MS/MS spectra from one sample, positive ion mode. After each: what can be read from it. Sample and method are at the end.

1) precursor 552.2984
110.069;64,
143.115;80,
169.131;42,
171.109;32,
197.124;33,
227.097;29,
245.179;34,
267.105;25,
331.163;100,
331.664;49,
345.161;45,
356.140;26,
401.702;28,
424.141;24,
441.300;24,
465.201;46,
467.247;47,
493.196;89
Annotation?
No annotation. Retention time: 4.3 min.

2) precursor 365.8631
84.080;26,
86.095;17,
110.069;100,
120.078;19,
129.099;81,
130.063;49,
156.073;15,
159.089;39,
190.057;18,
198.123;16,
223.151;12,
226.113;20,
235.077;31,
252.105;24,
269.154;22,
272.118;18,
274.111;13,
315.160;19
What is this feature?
Low-mass fragments fit 86.095 C5H12N+, 84.080 C5H10N+. Retention time: 4.3 min.

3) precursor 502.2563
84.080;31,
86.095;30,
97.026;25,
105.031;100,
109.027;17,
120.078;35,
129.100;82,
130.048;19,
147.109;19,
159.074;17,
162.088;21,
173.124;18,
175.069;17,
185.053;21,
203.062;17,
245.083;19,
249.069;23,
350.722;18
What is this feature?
C27H37KN5O2+; most likely C27H37N5O2 as [M+K]+. No structure assigned. This ion alone may not settle the call. Estimated probability 0.75. Retention time: 4.3 min.
Peaks: 109.027 C6H5O2+; 86.095 C5H12N+; 84.080 C5H10N+

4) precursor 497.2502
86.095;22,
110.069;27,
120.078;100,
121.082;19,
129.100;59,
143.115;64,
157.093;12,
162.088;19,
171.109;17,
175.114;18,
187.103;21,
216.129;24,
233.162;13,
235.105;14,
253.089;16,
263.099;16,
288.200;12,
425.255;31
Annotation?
Low-mass fragments fit 86.095 C5H12N+. Retention time: 4.4 min.

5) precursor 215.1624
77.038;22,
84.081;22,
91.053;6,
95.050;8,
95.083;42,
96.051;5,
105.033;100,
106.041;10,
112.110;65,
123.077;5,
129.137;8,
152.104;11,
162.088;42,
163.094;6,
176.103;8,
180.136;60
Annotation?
Unknown. Retention time: 4.4 min.

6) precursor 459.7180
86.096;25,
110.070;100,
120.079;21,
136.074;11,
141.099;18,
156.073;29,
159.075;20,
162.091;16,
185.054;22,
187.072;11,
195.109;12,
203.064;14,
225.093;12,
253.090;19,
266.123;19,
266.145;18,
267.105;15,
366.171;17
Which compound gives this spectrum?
Low-mass fragments fit 86.096 C5H12N+. Retention time: 4.4 min.

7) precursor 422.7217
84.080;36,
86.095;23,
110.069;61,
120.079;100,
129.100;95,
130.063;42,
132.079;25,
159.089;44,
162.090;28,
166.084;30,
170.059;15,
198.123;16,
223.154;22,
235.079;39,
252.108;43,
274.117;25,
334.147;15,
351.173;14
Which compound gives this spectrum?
Low-mass fragments fit 86.095 C5H12N+, 84.080 C5H10N+. Retention time: 4.4 min.

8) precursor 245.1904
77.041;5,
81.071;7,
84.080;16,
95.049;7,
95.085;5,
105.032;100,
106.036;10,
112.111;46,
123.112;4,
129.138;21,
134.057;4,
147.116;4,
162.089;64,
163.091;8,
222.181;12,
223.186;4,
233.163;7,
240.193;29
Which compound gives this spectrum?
No annotation. Retention time: 4.4 min.

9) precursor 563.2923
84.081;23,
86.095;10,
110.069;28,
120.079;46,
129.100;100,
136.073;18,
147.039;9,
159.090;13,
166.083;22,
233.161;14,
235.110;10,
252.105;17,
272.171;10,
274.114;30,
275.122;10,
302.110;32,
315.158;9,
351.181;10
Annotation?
Low-mass fragments fit 86.095 C5H12N+, 84.081 C5H10N+. Retention time: 4.4 min.

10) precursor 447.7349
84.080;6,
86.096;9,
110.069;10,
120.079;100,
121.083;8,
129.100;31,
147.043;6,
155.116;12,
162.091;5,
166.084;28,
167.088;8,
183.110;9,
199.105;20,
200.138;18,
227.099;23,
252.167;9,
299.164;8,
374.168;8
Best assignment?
Low-mass fragments fit 86.096 C5H12N+, 84.080 C5H10N+. Retention time: 4.4 min.

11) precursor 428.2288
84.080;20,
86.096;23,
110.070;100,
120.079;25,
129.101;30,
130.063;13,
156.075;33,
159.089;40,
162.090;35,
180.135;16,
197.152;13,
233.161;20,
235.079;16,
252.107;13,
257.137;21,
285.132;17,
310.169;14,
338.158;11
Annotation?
Low-mass fragments fit 86.096 C5H12N+, 84.080 C5H10N+. Retention time: 4.4 min.

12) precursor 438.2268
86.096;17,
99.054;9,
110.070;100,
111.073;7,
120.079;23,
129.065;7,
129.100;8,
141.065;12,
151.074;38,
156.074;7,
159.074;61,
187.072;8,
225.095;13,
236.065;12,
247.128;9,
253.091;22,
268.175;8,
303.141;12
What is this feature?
Low-mass fragments fit 99.054 C4H7N2O+, 86.096 C5H12N+. Retention time: 4.4 min.

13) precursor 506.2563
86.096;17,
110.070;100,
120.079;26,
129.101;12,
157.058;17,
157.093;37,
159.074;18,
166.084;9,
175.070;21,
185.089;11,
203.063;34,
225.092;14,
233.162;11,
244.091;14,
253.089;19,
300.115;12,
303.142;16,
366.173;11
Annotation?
Low-mass fragments fit 86.096 C5H12N+. Retention time: 4.4 min.

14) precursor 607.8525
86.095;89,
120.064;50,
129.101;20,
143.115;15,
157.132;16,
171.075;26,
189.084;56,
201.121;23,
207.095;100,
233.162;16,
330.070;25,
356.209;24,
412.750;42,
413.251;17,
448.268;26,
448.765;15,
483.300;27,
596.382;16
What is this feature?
Low-mass fragments fit 120.064 C4H10NO3+, 86.095 C5H12N+. Retention time: 4.5 min.

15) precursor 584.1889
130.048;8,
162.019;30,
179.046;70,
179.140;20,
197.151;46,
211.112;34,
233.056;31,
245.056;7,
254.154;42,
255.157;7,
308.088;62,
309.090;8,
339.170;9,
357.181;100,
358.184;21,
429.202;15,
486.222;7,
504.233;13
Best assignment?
Candidate ion formulas, none certain: C30H34NO9S+ (score 0.12, explains 97%). Precursor loses SO3 to 504.233. Retention time: 4.5 min.

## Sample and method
Source given for the study: food metagenome
Instrument: maXis
Extract: ethanol-water
Material: food
Method: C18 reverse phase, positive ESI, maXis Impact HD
Title: GFOP - Food - Plate1-26;28
